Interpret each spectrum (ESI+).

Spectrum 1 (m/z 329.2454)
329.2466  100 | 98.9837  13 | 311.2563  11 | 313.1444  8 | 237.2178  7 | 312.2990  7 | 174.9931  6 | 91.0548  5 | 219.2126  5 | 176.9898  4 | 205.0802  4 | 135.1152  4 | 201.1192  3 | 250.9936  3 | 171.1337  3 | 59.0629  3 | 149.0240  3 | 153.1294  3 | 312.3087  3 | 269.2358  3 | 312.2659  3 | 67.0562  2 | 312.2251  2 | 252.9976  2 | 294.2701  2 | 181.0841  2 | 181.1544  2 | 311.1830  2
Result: Tentative composition C20H34NaO2+. Retention time: 128 s.

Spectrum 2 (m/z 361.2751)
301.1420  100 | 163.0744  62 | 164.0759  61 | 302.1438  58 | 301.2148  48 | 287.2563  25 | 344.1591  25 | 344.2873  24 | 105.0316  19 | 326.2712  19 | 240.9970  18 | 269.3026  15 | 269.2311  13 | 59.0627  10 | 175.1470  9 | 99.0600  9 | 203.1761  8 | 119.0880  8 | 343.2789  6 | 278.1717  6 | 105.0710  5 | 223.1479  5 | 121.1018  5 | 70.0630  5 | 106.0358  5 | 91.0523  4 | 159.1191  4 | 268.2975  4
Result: Tentative composition C23H37O3+. A better scan would help confirm this. Retention time: 128 s.

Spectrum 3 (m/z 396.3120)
379.2847  100 "C23H39O4+ (loss of NH3)" | 287.2366  63 "C20H31O+ (loss of C3H11NO3)" | 396.3085  50 "C23H42NO4+ precursor" | 269.2266  40 "C20H29+ (loss of C3H13NO4)" | 361.2732  22 "C23H37O3+ (loss of H2O + NH3)" | 295.1940  18 | 203.1788  16 "C15H23+ (loss of C8H19NO4)" | 305.2483  10 "C20H33O2+ (loss of C3H9NO2)" | 189.1616  9 | 133.1008  9 "C10H13+" | 245.2248  9 "C18H29+ (loss of C5H13NO4)" | 171.1174  9 "C13H15+" | 185.1316  8 "C14H17+" | 175.1484  8 "C13H19+" | 259.2412  7 "C19H31+ (loss of C4H11NO4)" | 131.0842  7 | 199.1472  7 "C15H19+ (loss of C8H23NO4)" | 119.0857  7 "C9H11+" | 121.1009  7 "C9H13+" | 161.1315  6 "C12H17+" | 147.1153  6 | 157.1011  6 "C12H13+" | 145.1006  5 "C11H13+" | 105.0709  5 | 201.1615  4 | 95.0856  4 "C7H11+" | 159.1163  4 "C12H15+" | 91.0547  4 "C7H7+"
Result: A weak lead: MG 20:4, C23H38O4, [M+NH4]+. Retention time: 128 s.

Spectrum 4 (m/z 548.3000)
531.2739  100 "C33H39O6+ (loss of NH3)" | 548.3011  27 "C33H42NO6+ precursor" | 119.0853  20 "C9H11+" | 263.1291  9 "C15H19O4+" | 397.1991  8 "C24H29O5+ (loss of C9H13NO)" | 411.1882  5 | 133.0633  4 | 489.2979  3 | 307.1141  3 | 529.5815  2
Result: Ion C33H42NO6+, likely [M+NH4]+ of C33H38O6; structure open. Retention time: 129 s.

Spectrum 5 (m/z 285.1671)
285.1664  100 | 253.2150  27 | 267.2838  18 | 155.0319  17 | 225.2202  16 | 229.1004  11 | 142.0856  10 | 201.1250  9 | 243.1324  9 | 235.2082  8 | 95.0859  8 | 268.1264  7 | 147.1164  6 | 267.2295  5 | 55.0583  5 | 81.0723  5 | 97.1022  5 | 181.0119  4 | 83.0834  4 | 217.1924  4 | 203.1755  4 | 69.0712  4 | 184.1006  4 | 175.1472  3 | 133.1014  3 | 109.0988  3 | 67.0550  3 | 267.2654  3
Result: Fragments with one fitting formula: 147.1164 C11H15+, 133.1014 C10H13+, 95.0859 C7H11+, 67.0550 C5H7+. No formula scored well. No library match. Retention time: 130 s.

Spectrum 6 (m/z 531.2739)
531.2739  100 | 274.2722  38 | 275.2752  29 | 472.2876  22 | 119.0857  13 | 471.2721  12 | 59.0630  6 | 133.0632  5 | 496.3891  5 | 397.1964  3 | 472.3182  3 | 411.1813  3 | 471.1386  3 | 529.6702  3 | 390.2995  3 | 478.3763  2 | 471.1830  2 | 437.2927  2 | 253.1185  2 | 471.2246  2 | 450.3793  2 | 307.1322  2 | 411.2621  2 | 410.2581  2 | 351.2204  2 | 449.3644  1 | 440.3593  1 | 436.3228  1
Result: Tentative composition C33H39O6+. Another ion of the same compound would help confirm this. Retention time: 132 s.

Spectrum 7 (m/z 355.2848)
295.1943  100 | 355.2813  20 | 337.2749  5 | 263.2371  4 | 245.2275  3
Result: Tentative composition C21H39O4+. A better scan would help confirm this. Some main peaks are unassigned, so the spectrum may be mixed. Retention time: 133 s.

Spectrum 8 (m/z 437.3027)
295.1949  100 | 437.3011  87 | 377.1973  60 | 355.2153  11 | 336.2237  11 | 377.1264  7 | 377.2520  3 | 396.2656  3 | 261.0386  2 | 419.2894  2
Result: Tentative composition C27H42NaO3+. Another ion of the same compound would help confirm this. Some main peaks are unassigned, so the spectrum may be mixed. Retention time: 134 s.

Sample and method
Species: Mus musculus
Study design: Macrophages from wild type and RAGE knockout mice were left untreated or exposed to BSA control, palmitate plus oleate, or conditioned media from adipocytes treated with BSA or palmitate plus oleate. The study examines how fatty acids and genotype affect macrophage lipid levels, with 4 replicates per group.
Sample: genotype: wild type; material: macrophages; method: QTOF positive mode; treatment: adipocyte conditioned medium, BSA
Study: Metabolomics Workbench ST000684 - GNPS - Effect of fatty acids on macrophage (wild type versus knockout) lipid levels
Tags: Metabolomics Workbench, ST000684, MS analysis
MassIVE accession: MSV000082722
